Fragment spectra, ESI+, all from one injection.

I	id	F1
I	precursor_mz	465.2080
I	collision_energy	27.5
55.0187 (4) "C3H3O+"
61.0292 (4) "C2H5O2+"
69.0343 (9) "C4H5O+"
71.0499 (30) "C4H7O+"
81.0343 (4) "C5H5O+"
85.0290 (14) "C4H5O2+"
97.0290 (7) "C5H5O2+"
98.0605 (53) "C5H8NO+"
99.0445 (25) "C5H7O2+"
116.0709 (26) "C5H10NO2+"
127.0393 (4) "C6H7O3+"
138.0549 (7) "C7H8NO2+"
140.0707 (4) "C7H10NO2+"
142.0866 (4) "C7H12NO2+"
152.0708 (6) "C8H10NO2+"
176.0707 (17) "C10H10NO2+"
178.0866 (4) "C10H12NO2+"
188.0919 (9) "C8H14NO4+"
190.0864 (6) "C11H12NO2+"
218.0809 (13) "C12H12NO3+"
235.1072 (21)
238.1076 (6) "C12H16NO4+"
250.1080 (15) "C13H16NO4+"
285.1432 (5)
303.1549 (84) "C13H23N2O6+"
465.2081 (100) "C19H33N2O11+ precursor"
Annotation: Tentatively COC1=C(NC(CCC(N)=O)COC2OC(CO)C(O)C(O)C2O)CC(O)(CO)CC1=O or a related isomer (C19H32N2O11, [M+H]+).
Candidates for C19H32N2O11 [M+H]+, with the chance of each: COC1=C(NC(CCC(N)=O)COC2OC(CO)C(O)C(O)C2O)CC(O)(CO)CC1=O (26%); COC1=C(NC(CCC(N)=O)COC2C(CO)OC(O)C(O)C2O)CC(O)(CO)CC1=O (13%); not listed (61%)

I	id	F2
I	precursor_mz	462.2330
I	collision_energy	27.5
71.0499 (10) "C4H7O+"
81.0705 (12) "C6H9+"
89.0393 (7) "C7H5+"
93.0702 (9) "C7H9+"
107.0859 (7) "C8H11+"
117.0337 (9) "C8H5O+"
127.0390 (4) "C6H7O3+"
131.0490 (5) "C9H7O+"
133.0285 (5) "C8H5O2+"
135.0440 (17) "C8H7O2+"
135.1169 (18) "C10H15+"
137.0232 (4) "C7H5O3+"
145.0281 (7) "C9H5O2+"
153.1273 (100) "C10H17O+"
163.0390 (85) "C9H7O3+"
191.0338 (28) "C10H7O4+"
227.0339 (4) "C13H7O4+"
255.0285 (4)
273.0393 (73)
301.0349 (6)
302.0410 (4)
303.0504 (5)
Annotation: Likely formula C21H32O10 ([M+NH4]+, ion C21H36NO10+).

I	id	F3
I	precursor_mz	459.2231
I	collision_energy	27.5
55.0551 (9) "C4H7+"
67.0551 (16) "C5H7+"
69.0343 (11) "C4H5O+"
69.0707 (12) "C5H9+"
79.0549 (6) "C6H7+"
81.0343 (7) "C5H5O+"
81.0706 (18) "C6H9+"
83.0498 (10) "C5H7O+"
83.0863 (7) "C6H11+"
85.0291 (12) "C4H5O2+"
85.0654 (5) "C5H9O+"
91.0548 (6) "C7H7+"
93.0705 (10) "C7H9+"
95.0861 (29) "C7H11+"
97.0292 (6) "C5H5O2+"
105.0704 (14) "C8H9+"
107.0860 (18) "C8H11+"
109.0289 (6) "C6H5O2+"
109.0652 (10) "C7H9O+"
109.1016 (85) "C8H13+"
119.0859 (31) "C9H11+"
121.1016 (15) "C9H13+"
123.0809 (12) "C8H11O+"
123.1172 (8) "C9H15+"
127.0393 (10) "C6H7O3+"
133.1014 (19) "C10H13+"
135.1170 (78) "C10H15+"
137.0962 (16) "C9H13O+"
145.1009 (5) "C11H13+"
149.1324 (6) "C11H17+"
151.1118 (8) "C10H15O+"
151.1482 (8) "C11H19+"
175.1484 (34) "C13H19+"
191.1068 (5) "C12H15O2+"
193.1590 (45) "C13H21O+"
211.1694 (100) "C13H23O2+"
Annotation: Tentatively CC1=CC(=O)CC(C)(C)C1CCC(C)OC1OC(COC(=O)CC(=O)O)C(O)C(O)C1O or a related isomer (C22H34O10, [M+H]+).
Candidates for C22H34O10 [M+H]+, with the chance of each: CC1=CC(=O)CC(C)(C)C1CCC(C)OC1OC(COC(=O)CC(=O)O)C(O)C(O)C1O (68%); not listed (32%)

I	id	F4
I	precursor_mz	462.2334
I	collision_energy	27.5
67.0551 (12) "C5H7+"
69.0342 (20) "C4H5O+"
69.0706 (11) "C5H9+"
70.0659 (34)
70.9589 (28)
71.0501 (53) "C4H7O+"
81.0342 (24) "C5H5O+"
81.0706 (20) "C6H9+"
85.0291 (71) "C4H5O2+"
86.0971 (13)
87.0080 (11) "C3H3O3+"
91.0545 (10) "C7H7+"
93.0705 (43) "C7H9+"
95.0862 (17) "C7H11+"
97.0288 (32) "C5H5O2+"
98.9758 (16)
105.0190 (13) "C3H5O4+"
107.0486 (12) "C7H7O+"
107.0860 (47) "C8H11+"
109.0287 (17) "C6H5O2+"
127.0390 (69) "C6H7O3+"
129.0552 (17) "C6H9O3+"
133.1015 (12) "C10H13+"
135.1169 (44) "C10H15+"
153.1279 (20) "C10H17O+"
163.0392 (48) "C9H7O3+"
196.1329 (22) "C11H18NO2+"
196.1696 (16) "C12H22NO+"
214.1442 (41) "C11H20NO3+"
287.1927 (10)
302.0427 (16)
317.0656 (100)
462.2338 (35) "C21H36NO10+ precursor"
Annotation: Tentative composition C21H36NO10+. The call may need more than this one scan.

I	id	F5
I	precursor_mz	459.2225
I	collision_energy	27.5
55.0552 (8) "C4H7+"
67.0550 (16) "C5H7+"
69.0342 (9) "C4H5O+"
69.0707 (12) "C5H9+"
79.0549 (6) "C6H7+"
81.0706 (19) "C6H9+"
83.0498 (10) "C5H7O+"
85.0291 (17) "C4H5O2+"
85.0655 (14) "C5H9O+"
91.0548 (5) "C7H7+"
93.0704 (17) "C7H9+"
95.0861 (27) "C7H11+"
97.0652 (6) "C6H9O+"
99.0810 (6) "C6H11O+"
105.0704 (9) "C8H9+"
107.0860 (29) "C8H11+"
109.0289 (5) "C6H5O2+"
109.0654 (8) "C7H9O+"
109.1016 (77) "C8H13+"
119.0859 (28) "C9H11+"
121.1014 (17) "C9H13+"
123.0808 (10) "C8H11O+"
123.1172 (7) "C9H15+"
127.0390 (8) "C6H7O3+"
133.1013 (16) "C10H13+"
135.1170 (74) "C10H15+"
137.0963 (16) "C9H13O+"
149.1327 (10) "C11H17+"
151.1122 (7) "C10H15O+"
151.1484 (10) "C11H19+"
163.1120 (7) "C11H15O+"
175.1484 (34) "C13H19+"
177.1277 (9) "C12H17O+"
191.1069 (5) "C12H15O2+"
193.1589 (43) "C13H21O+"
211.1694 (100) "C13H23O2+"
Annotation: Tentatively CC1=CC(=O)CC(C)(C)C1CCC(C)OC1OC(COC(=O)CC(=O)O)C(O)C(O)C1O or a related isomer (C22H34O10, [M+H]+).
Candidates for C22H34O10 [M+H]+, with the chance of each: CC1=CC(=O)CC(C)(C)C1CCC(C)OC1OC(COC(=O)CC(=O)O)C(O)C(O)C1O (67%); not listed (33%)

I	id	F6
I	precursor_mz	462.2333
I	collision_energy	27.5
71.0499 (9) "C4H7O+"
81.0705 (10) "C6H9+"
85.0291 (5) "C4H5O2+"
93.0704 (9) "C7H9+"
107.0860 (5) "C8H11+"
127.0390 (5) "C6H7O3+"
135.1169 (14) "C10H15+"
153.1274 (100) "C10H17O+"
163.0388 (6) "C9H7O3+"
273.0393 (7)
Annotation: Likely formula C21H32O10 ([M+NH4]+, ion C21H36NO10+).

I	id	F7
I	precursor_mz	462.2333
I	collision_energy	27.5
71.0499 (9) "C4H7O+"
81.0705 (10) "C6H9+"
85.0291 (5) "C4H5O2+"
93.0704 (9) "C7H9+"
107.0860 (5) "C8H11+"
127.0390 (5) "C6H7O3+"
135.1169 (14) "C10H15+"
153.1274 (100) "C10H17O+"
163.0388 (6) "C9H7O3+"
273.0393 (7)
Annotation: Likely formula C21H32O10 ([M+NH4]+, ion C21H36NO10+).

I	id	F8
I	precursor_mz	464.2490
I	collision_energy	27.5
55.0187 (5) "C3H3O+"
57.0343 (9) "C3H5O+"
61.0292 (9) "C2H5O2+"
69.0343 (20) "C4H5O+"
73.0292 (53) "C3H5O2+"
79.0549 (22) "C6H7+"
81.0340 (5) "C5H5O+"
85.0290 (49) "C4H5O2+"
91.0548 (13) "C7H7+"
93.0704 (100) "C7H9+"
95.0496 (7) "C6H7O+"
97.0289 (32) "C5H5O2+"
107.0860 (25) "C8H11+"
109.0287 (5) "C6H5O2+"
115.0392 (17) "C5H7O3+"
121.1015 (12) "C9H13+"
127.0391 (16) "C6H7O3+"
133.0497 (18) "C5H9O4+"
135.1169 (41) "C10H15+"
145.0495 (20) "C6H9O4+"
163.0397 (4) "C9H7O3+"
163.0600 (9) "C6H11O5+"
181.1215 (4)
259.0813 (9) "C11H15O7+"
295.1028 (5) "C11H19O9+"
303.0498 (8)
347.1152 (5)
Annotation: Tentatively CC1(C)C2C=C(COC3OC(COC4OCC(O)(CO)C4O)C(O)C(O)C3O)CC1C2 or a related isomer (C21H34O10, [M+NH4]+). Likely class: Prenol lipids.
Candidates for C21H34O10 [M+NH4]+, with the chance of each: CC1(C)C2CC=C(COC3OC(COC4OCC(O)(CO)C4O)C(O)C(O)C3O)C1C2 (7%); CC1(C)C2CC=C(COC3OC(COC4OC(CO)C(O)C4O)C(O)C(O)C3O)C1C2 (6%); CC1(C)C2C=C(COC3OC(COC4OCC(O)(CO)C4O)C(O)C(O)C3O)CC1C2 (6%); CC1(C)C2CC=C(COC3OC(COC4OCC(O)C(O)C4O)C(O)C(O)C3O)C1C2 (5%); not listed (76%)

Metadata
Organism listed for the study: Solidago canadensis
Instrument: Q Exactive
Project: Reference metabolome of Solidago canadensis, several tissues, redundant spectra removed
